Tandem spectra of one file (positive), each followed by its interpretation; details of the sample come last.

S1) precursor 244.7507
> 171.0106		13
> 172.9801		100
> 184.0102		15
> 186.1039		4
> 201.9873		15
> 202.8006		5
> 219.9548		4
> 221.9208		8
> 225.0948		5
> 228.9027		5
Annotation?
Likely inorganic or metal-containing ion. (p = 0.65). Observed at 18.5 min.

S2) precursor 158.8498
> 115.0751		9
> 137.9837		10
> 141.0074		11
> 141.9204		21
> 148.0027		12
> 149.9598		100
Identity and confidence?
Likely inorganic or metal-containing ion. (p = 0.65). Observed at 18.7 min.

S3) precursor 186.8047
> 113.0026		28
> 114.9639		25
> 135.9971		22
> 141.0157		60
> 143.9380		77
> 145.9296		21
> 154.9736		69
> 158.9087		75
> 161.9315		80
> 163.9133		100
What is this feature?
Likely inorganic or metal-containing ion. (p = 0.65). Observed at 19.0 min.

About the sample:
Organism or sample type: Fungi
Mass spectrometer: amaZon X
Preparation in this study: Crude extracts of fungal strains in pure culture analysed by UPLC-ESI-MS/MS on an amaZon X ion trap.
Method: UPLC-ESI-MS/MS, amaZon X
Setting: root endosphere isolate
Material: crude extract of pure fungal culture
Study: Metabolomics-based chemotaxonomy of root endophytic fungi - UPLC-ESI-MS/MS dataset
